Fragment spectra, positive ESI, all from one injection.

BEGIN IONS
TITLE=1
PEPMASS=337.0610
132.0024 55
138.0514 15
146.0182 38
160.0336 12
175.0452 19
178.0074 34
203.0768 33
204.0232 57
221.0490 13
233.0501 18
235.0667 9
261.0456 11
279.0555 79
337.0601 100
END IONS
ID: Formula candidates: C9H13N4O10+ (97% of fragment height). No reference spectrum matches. It comes off at 0.3 min.

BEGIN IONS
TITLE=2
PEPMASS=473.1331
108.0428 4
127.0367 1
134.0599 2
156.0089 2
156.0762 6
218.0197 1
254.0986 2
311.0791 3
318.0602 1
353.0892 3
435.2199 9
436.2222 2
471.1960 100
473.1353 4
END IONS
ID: Ion C18H25N4O9S+, likely [M+H]+ of C18H24N4O9S; structure open. Some main peaks are unassigned, so the spectrum may be mixed. It comes off at 3.8 min.

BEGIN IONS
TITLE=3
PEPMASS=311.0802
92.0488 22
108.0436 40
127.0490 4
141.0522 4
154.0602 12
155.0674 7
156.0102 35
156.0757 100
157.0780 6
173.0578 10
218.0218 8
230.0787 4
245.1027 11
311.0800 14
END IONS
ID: [M+H]+ of C12H14N4O4S, probably Sulfadimethoxine, COc1cc(NS(=O)(=O)c2ccc(N)cc2)nc(OC)n1. Likely class: Benzene and substituted derivatives. Confidence 0.79. It comes off at 4.5 min.
Possible structures for C12H14N4O4S [M+H]+ (probability): Sulfadimethoxine, COc1cc(NS(=O)(=O)c2ccc(N)cc2)nc(OC)n1 0.79; sulphamoprine, COc1cc(OC)nc(NS(=O)(=O)c2ccc(N)cc2)n1 0.09; Sulfadoxine, COc1ncnc(NS(=O)(=O)c2ccc(N)cc2)c1OC 0.05; something else 0.07

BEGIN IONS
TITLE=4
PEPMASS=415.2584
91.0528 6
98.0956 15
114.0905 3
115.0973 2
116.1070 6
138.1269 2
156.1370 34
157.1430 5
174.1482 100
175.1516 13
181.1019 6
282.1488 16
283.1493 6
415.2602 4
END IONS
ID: Low-mass fragments fit 116.1070 C6H14NO+, 98.0956 C6H12N+. No confident formula. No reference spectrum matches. It comes off at 5.2 min.

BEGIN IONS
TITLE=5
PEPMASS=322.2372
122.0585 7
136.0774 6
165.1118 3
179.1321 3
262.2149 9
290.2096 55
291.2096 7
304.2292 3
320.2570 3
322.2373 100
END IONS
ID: Losses from the precursor: CH4O to 290.2096, C2H4O2 to 262.2149. Tentatively methyl 12-(5-hydroxy-6-methyl-2-pyridinyl)dodecanoate, COC(=O)CCCCCCCCCCCc1ccc(O)c(C)n1 or a related isomer (C19H31NO3, [M+H]+). Confidence 0.50. It comes off at 5.4 min.
Possible structures for C19H31NO3 [M+H]+ (probability): methyl 12-(5-hydroxy-6-methyl-2-pyridinyl)dodecanoate, COC(=O)CCCCCCCCCCCc1ccc(O)c(C)n1 0.27; something else 0.73

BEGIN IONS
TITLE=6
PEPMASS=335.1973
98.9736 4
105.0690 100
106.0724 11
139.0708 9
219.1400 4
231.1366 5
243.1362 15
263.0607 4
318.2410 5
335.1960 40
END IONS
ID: Low-mass fragments fit 105.0690 C8H9+. Formula candidates: C18H27N2O4+ (73% of fragment height). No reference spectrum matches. It comes off at 5.5 min.

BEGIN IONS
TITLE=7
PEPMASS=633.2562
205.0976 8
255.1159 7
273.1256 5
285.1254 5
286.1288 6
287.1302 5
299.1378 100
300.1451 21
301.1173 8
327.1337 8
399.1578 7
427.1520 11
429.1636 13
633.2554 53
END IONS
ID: Ion formula probably C33H37N4O9+. Confidence 0.66. It comes off at 5.9 min.

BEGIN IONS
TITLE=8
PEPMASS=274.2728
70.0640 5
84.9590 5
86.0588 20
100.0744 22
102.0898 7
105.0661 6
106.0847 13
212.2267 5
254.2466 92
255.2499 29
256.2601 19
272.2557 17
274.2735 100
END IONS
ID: Losses from the precursor: H2O to 256.2601. The ion is C16H36NO2+. It comes off at 5.9 min.

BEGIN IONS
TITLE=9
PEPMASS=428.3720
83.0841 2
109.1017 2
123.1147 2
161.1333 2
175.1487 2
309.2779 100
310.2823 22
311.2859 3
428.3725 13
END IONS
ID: Tentatively CCCCCCCCC=CCCCCCCCC(=O)OCC[N+](C)(CCO)CCO or a related isomer (C25H50NO4, [M]+). Confidence 0.59. It comes off at 7.5 min.
Possible structures for C25H50NO4 [M]+ (probability): CCCCCCCCC=CCCCCCCCC(=O)OCC[N+](C)(CCO)CCO 0.59; something else 0.41

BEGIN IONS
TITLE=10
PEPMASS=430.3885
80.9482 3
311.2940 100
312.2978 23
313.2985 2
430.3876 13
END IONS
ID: Tentatively bis(2-hydroxyethyl)-methyl-(2-octadecanoyloxyethyl)azanium, CCCCCCCCCCCCCCCCCC(=O)OCC[N+](C)(CCO)CCO or a related isomer (C25H52NO4, [M]+). Confidence 0.62. It comes off at 8.0 min.
Possible structures (probability): bis(2-hydroxyethyl)-methyl-(2-octadecanoyloxyethyl)azanium, CCCCCCCCCCCCCCCCCC(=O)OCC[N+](C)(CCO)CCO as [M]+ 0.62; 2-(2-prop-2-enoxyethoxy)ethyl octadecanoate, C=CCOCCOCCOC(=O)CCCCCCCCCCCCCCCCC as [M+NH4]+ 0.04; 2-[2-[2-(methylamino)ethoxy]ethoxy]ethyl octadecanoate, CCCCCCCCCCCCCCCCCC(=O)OCCOCCOCCNC as [M+H]+ 0.03; something else 0.31

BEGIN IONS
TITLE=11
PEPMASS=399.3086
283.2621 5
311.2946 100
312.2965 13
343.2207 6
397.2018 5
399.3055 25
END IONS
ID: Formula candidates: C23H43O5+ (60% of fragment height). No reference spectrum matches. It comes off at 8.3 min.

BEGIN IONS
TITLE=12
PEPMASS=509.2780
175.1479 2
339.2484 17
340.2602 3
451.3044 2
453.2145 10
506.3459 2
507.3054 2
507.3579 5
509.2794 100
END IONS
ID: Losses from the precursor: C4H8 to 453.2145. Ion formula probably C29H43NaO4P+. This ion alone may not settle the call. It comes off at 8.3 min.

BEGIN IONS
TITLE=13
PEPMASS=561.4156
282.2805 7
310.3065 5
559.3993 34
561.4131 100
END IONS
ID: Ion formula probably C34H57O6+. A better scan would help confirm this. It comes off at 8.9 min.

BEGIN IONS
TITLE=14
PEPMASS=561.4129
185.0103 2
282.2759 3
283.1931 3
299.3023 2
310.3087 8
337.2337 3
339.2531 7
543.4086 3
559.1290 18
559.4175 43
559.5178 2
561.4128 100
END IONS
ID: Ion formula probably C34H57O6+. A better scan would help confirm this. It comes off at 9.0 min.

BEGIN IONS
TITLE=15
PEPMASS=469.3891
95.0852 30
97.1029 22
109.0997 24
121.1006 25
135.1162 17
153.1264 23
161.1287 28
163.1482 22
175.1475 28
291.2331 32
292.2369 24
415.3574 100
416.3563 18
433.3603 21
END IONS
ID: Losses from the precursor: 3 H2O to 415.3574. Ion formula probably C28H53O5+. A better scan would help confirm this. Confidence 0.79. It comes off at 9.0 min.
Possible structures for C28H52O5 [M+H]+ (probability): CC(CCCC(C)(O)CCCC(C)C(=O)O)CCCC1(C)CCC2CC(O)C(C)C(C)C2O1 0.10; something else 0.90

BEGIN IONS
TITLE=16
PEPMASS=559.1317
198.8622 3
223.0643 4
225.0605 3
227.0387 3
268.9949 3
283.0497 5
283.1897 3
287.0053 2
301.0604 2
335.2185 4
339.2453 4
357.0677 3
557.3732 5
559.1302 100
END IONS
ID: Reads as siloxane background ion. A better scan would help confirm this. Confidence 0.93. It comes off at 9.0 min.

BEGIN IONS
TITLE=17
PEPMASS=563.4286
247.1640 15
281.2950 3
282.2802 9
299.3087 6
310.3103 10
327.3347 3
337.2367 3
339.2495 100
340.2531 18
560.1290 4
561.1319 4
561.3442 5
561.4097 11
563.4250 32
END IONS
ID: Ion C32H60NaO6+, likely [M+Na]+ of C32H60O6; structure open. A better scan would help confirm this. Confidence 0.72. It comes off at 9.1 min.

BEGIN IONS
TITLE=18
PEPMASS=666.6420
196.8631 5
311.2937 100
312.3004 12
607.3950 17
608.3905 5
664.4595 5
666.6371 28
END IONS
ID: Formula candidates: C42H84NO4+ (56% of fragment height). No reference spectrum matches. It comes off at 9.3 min.

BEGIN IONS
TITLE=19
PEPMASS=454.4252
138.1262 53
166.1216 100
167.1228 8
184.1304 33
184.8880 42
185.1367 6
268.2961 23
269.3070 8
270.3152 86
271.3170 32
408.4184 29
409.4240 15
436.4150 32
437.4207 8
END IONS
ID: Losses from the precursor: H2O to 436.4150, CH2O2 to 408.4184. Tentatively 10-(octadecylamino)-10-oxodecanoic acid, CCCCCCCCCCCCCCCCCCNC(=O)CCCCCCCCC(=O)O or a related isomer (C28H55NO3, [M+H]+). Likely class: Fatty Acyls. Confidence 0.67. It comes off at 9.7 min.
Possible structures for C28H55NO3 [M+H]+ (probability): 10-(octadecylamino)-10-oxodecanoic acid, CCCCCCCCCCCCCCCCCCNC(=O)CCCCCCCCC(=O)O 0.67; something else 0.33

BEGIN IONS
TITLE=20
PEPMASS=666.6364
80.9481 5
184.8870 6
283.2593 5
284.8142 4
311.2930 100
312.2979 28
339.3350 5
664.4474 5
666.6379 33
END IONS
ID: Formula candidates: C42H84NO4+ (43% of fragment height). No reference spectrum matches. It comes off at 9.8 min.

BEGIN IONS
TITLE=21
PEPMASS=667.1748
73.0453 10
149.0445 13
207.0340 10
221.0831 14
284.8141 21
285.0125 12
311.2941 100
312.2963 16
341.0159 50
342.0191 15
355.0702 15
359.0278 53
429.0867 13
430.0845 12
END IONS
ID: Reads as siloxane background ion. Confidence 0.95. It comes off at 10.1 min.

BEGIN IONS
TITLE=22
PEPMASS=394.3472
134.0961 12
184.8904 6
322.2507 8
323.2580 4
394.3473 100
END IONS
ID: Tentatively DODPA, CC(C)(C)CC(C)(C)c1ccc(Nc2ccc(C(C)(C)CC(C)(C)C)cc2)cc1 (C28H43N, [M+H]+). Likely class: Benzene and substituted derivatives. Confidence 0.55. It comes off at 10.5 min.
Possible structures for C28H43N [M+H]+ (probability): DODPA, CC(C)(C)CC(C)(C)c1ccc(Nc2ccc(C(C)(C)CC(C)(C)C)cc2)cc1 0.55; CCCCCC(C)(C)c1ccc(Nc2ccc(C(C)(C)CCCCC)cc2)cc1 0.07; CCC(C)(C)C(C)(C)c1ccc(Nc2ccc(C(C)(C)C(C)(C)CC)cc2)cc1 0.03; something else 0.35

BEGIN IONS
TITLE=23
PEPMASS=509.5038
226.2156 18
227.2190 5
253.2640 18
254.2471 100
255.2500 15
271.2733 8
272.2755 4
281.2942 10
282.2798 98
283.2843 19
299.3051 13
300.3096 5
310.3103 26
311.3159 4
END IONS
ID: Tentatively N-[2-(tetradecanoylamino)ethyl]hexadecanamide, CCCCCCCCCCCCCCCC(=O)NCCNC(=O)CCCCCCCCCCCCC or a related isomer (C32H64N2O2, [M+H]+). Likely class: Fatty Acyls. Confidence 0.50. It comes off at 11.2 min.
Possible structures for C32H64N2O2 [M+H]+ (probability): N-[2-(tetradecanoylamino)ethyl]hexadecanamide, CCCCCCCCCCCCCCCC(=O)NCCNC(=O)CCCCCCCCCCCCC 0.50; something else 0.50

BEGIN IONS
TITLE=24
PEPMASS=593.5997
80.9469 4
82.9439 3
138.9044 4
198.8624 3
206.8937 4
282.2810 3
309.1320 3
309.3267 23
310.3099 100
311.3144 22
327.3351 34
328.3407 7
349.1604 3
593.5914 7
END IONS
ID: [M+H]+ of C38H76N2O2; probably CCCCCCCCCCCCCCCCCC(=O)NCCNC(=O)CCCCCCCCCCCCCCCCC or a near isomer. Likely class: Fatty Acyls. Confidence 0.74. It comes off at 11.7 min.
Possible structures for C38H76N2O2 [M+H]+ (probability): CCCCCCCCCCCCCCCCCC(=O)NCCNC(=O)CCCCCCCCCCCCCCCCC 0.74; something else 0.26

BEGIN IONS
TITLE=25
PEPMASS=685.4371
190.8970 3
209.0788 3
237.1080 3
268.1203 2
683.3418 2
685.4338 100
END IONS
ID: The ion is C42H63NaO4P+. This ion alone may not settle the call. It comes off at 11.9 min.

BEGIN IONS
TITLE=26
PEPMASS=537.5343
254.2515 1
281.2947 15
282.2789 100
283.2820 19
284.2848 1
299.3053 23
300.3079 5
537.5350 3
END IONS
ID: Tentatively N-[2-(hexadecanoylamino)ethyl]hexadecanamide, CCCCCCCCCCCCCCCC(=O)NCCNC(=O)CCCCCCCCCCCCCCC or a related isomer (C34H68N2O2, [M+H]+). Likely class: Fatty Acyls. Confidence 0.68. It comes off at 11.9 min.
Possible structures for C34H68N2O2 [M+H]+ (probability): N-[2-(hexadecanoylamino)ethyl]hexadecanamide, CCCCCCCCCCCCCCCC(=O)NCCNC(=O)CCCCCCCCCCCCCCC 0.68; something else 0.32

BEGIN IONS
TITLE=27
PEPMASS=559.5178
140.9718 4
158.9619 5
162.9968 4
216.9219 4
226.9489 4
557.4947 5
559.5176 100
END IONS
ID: Reads as inorganic or metal-containing ion. A better scan would help confirm this. Confidence 0.78. It comes off at 12.4 min.

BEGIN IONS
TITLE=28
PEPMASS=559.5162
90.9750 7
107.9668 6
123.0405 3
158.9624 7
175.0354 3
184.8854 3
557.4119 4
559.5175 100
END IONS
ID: Reads as inorganic or metal-containing ion. A better scan would help confirm this. Confidence 0.78. It comes off at 12.5 min.

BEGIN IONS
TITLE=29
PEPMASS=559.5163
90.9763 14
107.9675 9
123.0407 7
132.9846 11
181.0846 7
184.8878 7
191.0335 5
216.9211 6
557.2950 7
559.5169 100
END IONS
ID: Reads as inorganic or metal-containing ion. A better scan would help confirm this. Confidence 0.76. It comes off at 12.9 min.

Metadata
Sample origin: Homo sapiens
MS platform: maXis
Preparation in this study: Plasma extracts analysed by reversed-phase C18 LC-MS/MS on a maXis QTOF in positive mode.
Method: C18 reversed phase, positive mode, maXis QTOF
Material: blood plasma
Title: ONR - Human-Plasma - QTOF
Accession: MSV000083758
